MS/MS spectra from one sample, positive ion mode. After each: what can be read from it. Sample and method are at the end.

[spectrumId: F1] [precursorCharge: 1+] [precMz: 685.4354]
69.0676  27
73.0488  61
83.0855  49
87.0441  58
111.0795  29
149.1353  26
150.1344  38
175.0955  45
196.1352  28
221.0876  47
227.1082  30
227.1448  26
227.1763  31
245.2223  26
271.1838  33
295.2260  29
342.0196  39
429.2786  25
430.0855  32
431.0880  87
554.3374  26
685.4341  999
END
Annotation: Ion formula probably C42H63NaO4P+. Another ion of the same compound would help confirm this. RT 16.2 min.

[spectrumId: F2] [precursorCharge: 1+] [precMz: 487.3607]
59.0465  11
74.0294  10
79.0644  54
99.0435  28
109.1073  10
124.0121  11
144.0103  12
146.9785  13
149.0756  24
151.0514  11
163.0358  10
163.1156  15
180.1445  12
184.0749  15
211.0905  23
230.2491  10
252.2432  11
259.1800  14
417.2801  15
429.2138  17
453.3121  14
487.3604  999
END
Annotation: Ion formula probably C25H52NaO7+. Another ion of the same compound would help confirm this. RT 16.0 min.

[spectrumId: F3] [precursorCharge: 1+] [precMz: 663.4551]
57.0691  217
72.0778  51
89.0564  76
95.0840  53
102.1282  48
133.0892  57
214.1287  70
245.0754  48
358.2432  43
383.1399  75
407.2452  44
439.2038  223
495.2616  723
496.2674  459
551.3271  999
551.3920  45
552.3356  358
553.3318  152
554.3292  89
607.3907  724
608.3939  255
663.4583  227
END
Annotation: [M+H]+ of C42H63O4P, probably Tris(2,4-di-tert-butylphenyl)phosphate, CC(C)(C)c1ccc(OP(=O)(Oc2ccc(C(C)(C)C)cc2C(C)(C)C)Oc2ccc(C(C)(C)C)cc2C(C)(C)C)c(C(C)(C)C)c1. RT 15.8 min.
Peak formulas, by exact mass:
- m/z 57.0691 C4H9+ from *C(C)(C)C
- m/z 383.1399 C22H24O4P+
- m/z 439.2038 C26H32O4P+
- m/z 551.3271 C34H48O4P+
- m/z 552.3356 C34H49O4P+•
- m/z 607.3907 C38H56O4P+ (C4H8 lost)
- m/z 663.4583 C42H64O4P+ precursor
Chance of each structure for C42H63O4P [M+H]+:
- Tris(2,4-di-tert-butylphenyl)phosphate, CC(C)(C)c1ccc(OP(=O)(Oc2ccc(C(C)(C)C)cc2C(C)(C)C)Oc2ccc(C(C)(C)C)cc2C(C)(C)C)c(C(C)(C)C)c1 (0.80)
- something else (0.20)

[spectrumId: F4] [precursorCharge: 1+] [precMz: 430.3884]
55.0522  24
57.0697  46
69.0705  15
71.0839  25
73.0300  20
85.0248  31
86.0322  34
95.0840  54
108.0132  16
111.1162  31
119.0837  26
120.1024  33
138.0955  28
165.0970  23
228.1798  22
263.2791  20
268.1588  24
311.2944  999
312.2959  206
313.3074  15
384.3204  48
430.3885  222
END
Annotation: Tentative formulas, best first: C25H52NO4+, score 0.18. RT 16.6 min.

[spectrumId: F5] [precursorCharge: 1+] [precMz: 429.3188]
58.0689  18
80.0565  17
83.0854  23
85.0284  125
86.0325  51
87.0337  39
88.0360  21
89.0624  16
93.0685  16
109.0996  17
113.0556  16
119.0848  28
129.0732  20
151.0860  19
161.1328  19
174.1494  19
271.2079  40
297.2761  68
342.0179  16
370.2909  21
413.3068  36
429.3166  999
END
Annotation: Neutral losses: C5H8O4 to 297.2761. Fragments with one fitting formula: 174.1494 C9H20NO2+, 161.1328 C12H17+, 119.0848 C9H11+, 85.0284 C4H5O2+, 83.0854 C6H11+. RT 15.8 min.

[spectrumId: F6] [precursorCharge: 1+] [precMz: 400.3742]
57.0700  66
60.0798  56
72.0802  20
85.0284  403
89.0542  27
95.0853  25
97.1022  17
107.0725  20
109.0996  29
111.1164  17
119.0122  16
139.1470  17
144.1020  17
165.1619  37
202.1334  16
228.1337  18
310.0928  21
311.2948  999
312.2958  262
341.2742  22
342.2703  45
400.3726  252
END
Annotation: Fragments with one fitting formula: 85.0284 C4H5O2+, 57.0700 C4H9+. Commonly read as 85.0284 (the acylcarnitine marker), though other structures fit. RT 16.9 min.

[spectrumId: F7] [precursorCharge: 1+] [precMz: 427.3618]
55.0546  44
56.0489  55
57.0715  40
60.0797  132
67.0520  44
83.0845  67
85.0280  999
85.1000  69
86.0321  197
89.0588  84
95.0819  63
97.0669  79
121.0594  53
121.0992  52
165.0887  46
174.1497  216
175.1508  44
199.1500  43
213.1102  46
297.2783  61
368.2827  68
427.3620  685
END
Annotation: Ion formula probably C25H48NO4+. The selected precursor is its M+1 isotope peak. RT 15.9 min.

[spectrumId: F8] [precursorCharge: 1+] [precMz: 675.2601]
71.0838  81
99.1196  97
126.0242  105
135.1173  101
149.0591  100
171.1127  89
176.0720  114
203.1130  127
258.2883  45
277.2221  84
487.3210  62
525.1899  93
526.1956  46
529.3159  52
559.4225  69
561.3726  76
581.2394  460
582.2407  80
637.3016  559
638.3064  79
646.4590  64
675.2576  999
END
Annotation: Fragments with one fitting formula: 171.1127 C8H15N2O2+, 135.1173 C10H15+. RT 16.1 min.

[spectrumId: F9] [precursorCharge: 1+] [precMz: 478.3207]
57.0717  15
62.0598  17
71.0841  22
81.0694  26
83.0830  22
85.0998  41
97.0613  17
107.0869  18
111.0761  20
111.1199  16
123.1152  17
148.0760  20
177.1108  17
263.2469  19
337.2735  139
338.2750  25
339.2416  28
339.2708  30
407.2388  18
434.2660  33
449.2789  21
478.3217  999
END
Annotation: Fragments with one fitting formula: 81.0694 C6H9+, 62.0598 C2H8NO+. RT 15.5 min.

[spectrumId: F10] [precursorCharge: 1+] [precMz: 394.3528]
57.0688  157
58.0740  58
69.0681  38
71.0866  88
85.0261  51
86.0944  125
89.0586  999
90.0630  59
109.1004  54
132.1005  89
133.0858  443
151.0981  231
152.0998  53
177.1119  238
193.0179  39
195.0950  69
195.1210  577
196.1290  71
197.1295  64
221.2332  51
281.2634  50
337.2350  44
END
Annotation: Fragments with one fitting formula: 133.0858 C6H13O3+, 109.1004 C8H13+. Commonly read as 133.0858 (polyethylene glycol unit), though other structures fit. RT 16.5 min.

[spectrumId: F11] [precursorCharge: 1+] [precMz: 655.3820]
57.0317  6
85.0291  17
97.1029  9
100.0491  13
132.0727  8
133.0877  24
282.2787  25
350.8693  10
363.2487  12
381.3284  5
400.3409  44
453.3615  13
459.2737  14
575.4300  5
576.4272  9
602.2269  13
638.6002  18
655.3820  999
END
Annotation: Ion formula C33H60KO10+; adduct and structure open. Another ion of the same compound would help confirm this. RT 15.5 min.

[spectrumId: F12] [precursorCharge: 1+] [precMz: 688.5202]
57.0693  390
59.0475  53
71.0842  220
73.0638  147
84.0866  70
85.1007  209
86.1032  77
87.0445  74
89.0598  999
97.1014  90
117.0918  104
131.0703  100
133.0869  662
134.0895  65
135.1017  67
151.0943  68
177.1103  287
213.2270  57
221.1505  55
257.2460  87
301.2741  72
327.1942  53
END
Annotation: Fragments with one fitting formula: 135.1017 C6H15O3+, 131.0703 C6H11O3+, 97.1014 C7H13+, 89.0598 C4H9O2+, 87.0445 C4H7O2+, 85.1007 C6H13+, 57.0693 C4H9+. Commonly read as 89.0598 (polyethylene glycol unit), though other structures fit. RT 16.0 min.

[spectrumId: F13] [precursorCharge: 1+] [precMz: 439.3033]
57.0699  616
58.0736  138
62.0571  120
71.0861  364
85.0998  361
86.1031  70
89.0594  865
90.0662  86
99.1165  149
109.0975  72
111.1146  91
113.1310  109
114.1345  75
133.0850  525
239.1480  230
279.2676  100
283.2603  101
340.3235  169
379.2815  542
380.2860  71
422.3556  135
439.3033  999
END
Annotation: Neutral losses: C2H4O2 to 379.2815. Fragments with one fitting formula: 99.1165 C7H15+, 89.0594 C4H9O2+, 71.0861 C5H11+, 57.0699 C4H9+. Commonly read as 89.0594 (polyethylene glycol unit), though other structures fit. RT 16.0 min.

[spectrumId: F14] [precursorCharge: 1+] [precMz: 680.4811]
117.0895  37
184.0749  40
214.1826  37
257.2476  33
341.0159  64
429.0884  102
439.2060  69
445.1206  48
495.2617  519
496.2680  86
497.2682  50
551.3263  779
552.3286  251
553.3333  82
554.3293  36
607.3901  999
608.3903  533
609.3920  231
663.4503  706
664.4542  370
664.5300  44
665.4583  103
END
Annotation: Ion formula probably C42H67NO4P+. Likely class: Organic phosphoric acids and derivatives. RT 16.7 min.
Peak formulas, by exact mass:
- m/z 551.3263 C34H48O4P+
- m/z 607.3901 C38H56O4P+ (C4H11N lost)
- m/z 663.4503 C42H64O4P+ (NH3 lost)

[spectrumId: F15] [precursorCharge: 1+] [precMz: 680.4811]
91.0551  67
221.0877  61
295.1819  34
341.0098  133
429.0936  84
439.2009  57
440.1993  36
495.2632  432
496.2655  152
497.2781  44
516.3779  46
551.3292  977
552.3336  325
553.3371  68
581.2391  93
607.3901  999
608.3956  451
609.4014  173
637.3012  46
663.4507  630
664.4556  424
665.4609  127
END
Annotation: [M+NH4]+ of C42H63O4P; probably Tris(2,4-di-tert-butylphenyl)phosphate, CC(C)(C)c1ccc(OP(=O)(Oc2ccc(C(C)(C)C)cc2C(C)(C)C)Oc2ccc(C(C)(C)C)cc2C(C)(C)C)c(C(C)(C)C)c1 or a near isomer. RT 16.2 min.
Peak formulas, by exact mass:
- m/z 91.0551 C7H7+
- m/z 551.3292 C34H48O4P+
- m/z 607.3901 C38H56O4P+ (C4H11N lost)
- m/z 663.4507 C42H64O4P+ (NH3 lost)
Chance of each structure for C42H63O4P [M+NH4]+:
- Tris(2,4-di-tert-butylphenyl)phosphate, CC(C)(C)c1ccc(OP(=O)(Oc2ccc(C(C)(C)C)cc2C(C)(C)C)Oc2ccc(C(C)(C)C)cc2C(C)(C)C)c(C(C)(C)C)c1 (0.39)
- something else (0.61)

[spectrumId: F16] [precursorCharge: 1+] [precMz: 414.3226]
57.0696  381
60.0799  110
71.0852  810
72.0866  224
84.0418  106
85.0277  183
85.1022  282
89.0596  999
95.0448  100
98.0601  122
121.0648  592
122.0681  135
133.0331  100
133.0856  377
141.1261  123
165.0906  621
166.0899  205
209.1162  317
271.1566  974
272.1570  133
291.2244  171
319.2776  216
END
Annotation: [M+NH4]+ of C23H40O5; a weak lead is nonoxynol 4, CCCCCCCCCc1ccc(OCCOCCOCCOCCO)cc1 or something close to it. RT 15.6 min.
Peak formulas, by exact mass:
- m/z 57.0696 C4H9+
- m/z 71.0852 C5H11+
- m/z 85.0277 C4H5O2+
- m/z 121.0648 C8H9O+
- m/z 165.0906 C10H13O2+
- m/z 209.1162 C12H17O3+
Chance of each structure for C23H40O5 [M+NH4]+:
- CCCCCCC(C)(C)c1ccc(OCCOCCOCCOCCO)cc1 (0.30)
- nonoxynol 4, CCCCCCCCCc1ccc(OCCOCCOCCOCCO)cc1 (0.19)
- something else (0.51)

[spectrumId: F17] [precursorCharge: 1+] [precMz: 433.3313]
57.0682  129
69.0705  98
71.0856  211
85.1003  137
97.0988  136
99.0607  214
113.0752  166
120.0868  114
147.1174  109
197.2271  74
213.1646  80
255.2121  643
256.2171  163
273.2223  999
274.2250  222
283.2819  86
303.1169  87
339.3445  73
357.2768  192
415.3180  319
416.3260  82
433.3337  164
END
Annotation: Ion formula probably C27H45O4+. RT 16.3 min.

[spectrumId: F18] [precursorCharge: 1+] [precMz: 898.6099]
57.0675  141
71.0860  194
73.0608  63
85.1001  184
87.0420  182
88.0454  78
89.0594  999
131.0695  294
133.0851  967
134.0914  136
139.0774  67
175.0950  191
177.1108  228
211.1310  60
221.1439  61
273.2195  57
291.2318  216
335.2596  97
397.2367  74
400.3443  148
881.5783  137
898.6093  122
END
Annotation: [M+NH4]+ of C45H84O16; a weak lead is CCCCCCCCCc1ccc(OCCOCCOCCOCCOCCOCCOCCOCCOCCOCCOCCOCCOCCOCCOCCO)cc1 or something close to it. RT 15.4 min.
Peak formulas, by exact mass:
- m/z 71.0860 C5H11+
- m/z 89.0594 C4H9O2+
- m/z 131.0695 C6H11O3+
- m/z 133.0851 C6H13O3+
- m/z 291.2318 C19H31O2+
- m/z 397.2367 C25H33O4+
- m/z 898.6093 C45H88NO16+ precursor
Chance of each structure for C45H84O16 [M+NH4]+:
- CCCCCCCCCc1ccc(OCCOCCOCCOCCOCCOCCOCCOCCOCCOCCOCCOCCOCCOCCOCCO)cc1 (0.39)
- CCC(C)CCC(CC)c1ccc(OCCOCCOCCOCCOCCOCCOCCOCCOCCOCCOCCOCCOCCOCCOCCO)cc1 (0.04)
- something else (0.57)

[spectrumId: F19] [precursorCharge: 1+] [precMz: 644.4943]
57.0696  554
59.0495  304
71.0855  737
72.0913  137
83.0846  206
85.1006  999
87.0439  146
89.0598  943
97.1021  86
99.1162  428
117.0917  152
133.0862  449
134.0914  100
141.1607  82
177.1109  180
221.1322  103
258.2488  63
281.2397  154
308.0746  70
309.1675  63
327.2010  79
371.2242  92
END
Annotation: [M+NH4]+ of C32H66O11; a weak lead is CCCCCCCCCCCCOCCOCCOCCOCCOCCOCCOCCOCCOCCOCCO or something close to it. RT 15.6 min.
Peak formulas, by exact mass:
- m/z 57.0696 C4H9+
- m/z 59.0495 C3H7O+
- m/z 71.0855 C5H11+
- m/z 83.0846 C6H11+
- m/z 85.1006 C6H13+
- m/z 87.0439 C4H7O2+
- m/z 89.0598 C4H9O2+
- m/z 99.1162 C7H15+
- m/z 117.0917 C6H13O2+
- m/z 133.0862 C6H13O3+
- m/z 221.1322 C17H17+
- m/z 327.2010 C14H31O8+
Chance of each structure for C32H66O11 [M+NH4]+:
- CCCCCCCCCCCCOCCOCCOCCOCCOCCOCCOCCOCCOCCOCCO (0.51)
- something else (0.49)

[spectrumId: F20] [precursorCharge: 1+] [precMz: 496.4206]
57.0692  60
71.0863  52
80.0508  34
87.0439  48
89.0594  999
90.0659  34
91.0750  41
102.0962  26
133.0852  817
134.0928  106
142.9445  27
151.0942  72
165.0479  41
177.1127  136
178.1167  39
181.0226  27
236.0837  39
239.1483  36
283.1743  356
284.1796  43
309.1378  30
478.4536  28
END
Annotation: Likely formula C26H54O7 ([M+NH4]+, ion C26H58NO7+). RT 17.1 min.
Peak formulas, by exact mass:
- m/z 57.0692 C4H9+
- m/z 71.0863 C5H11+
- m/z 87.0439 C4H7O2+
- m/z 91.0750 C4H11O2+
- m/z 283.1743 C12H27O7+
Chance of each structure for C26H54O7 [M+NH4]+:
- 3,6,9,12,15,18-Hexaoxadotriacontan-1-ol, CCCCCCCCCCCCCCOCCOCCOCCOCCOCCOCCO (0.30)
- CCCCCCCCCCCCC(C)OCCOCCOCCOCCOCCOCCO (in silico) (0.07)
- something else (0.63)

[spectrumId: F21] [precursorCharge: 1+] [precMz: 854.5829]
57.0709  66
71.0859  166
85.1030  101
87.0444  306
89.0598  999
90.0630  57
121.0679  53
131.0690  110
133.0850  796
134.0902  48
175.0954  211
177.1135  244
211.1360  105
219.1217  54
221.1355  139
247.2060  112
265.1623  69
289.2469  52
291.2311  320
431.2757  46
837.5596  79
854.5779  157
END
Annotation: Fragments with one fitting formula: 89.0598 C4H9O2+, 87.0444 C4H7O2+, 71.0859 C5H11+. Commonly read as 89.0598 (polyethylene glycol unit), though other structures fit. RT 15.4 min.

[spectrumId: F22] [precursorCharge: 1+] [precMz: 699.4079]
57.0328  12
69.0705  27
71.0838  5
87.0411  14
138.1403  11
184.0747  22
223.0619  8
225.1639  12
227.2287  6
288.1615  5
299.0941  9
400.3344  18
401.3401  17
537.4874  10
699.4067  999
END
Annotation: Fragments with one fitting formula: 69.0705 C5H9+, 57.0328 C3H5O+. RT 15.5 min.

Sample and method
Instrument: 6545 Q-TOF LC/MS
This injection: run type: pooled QC
Title: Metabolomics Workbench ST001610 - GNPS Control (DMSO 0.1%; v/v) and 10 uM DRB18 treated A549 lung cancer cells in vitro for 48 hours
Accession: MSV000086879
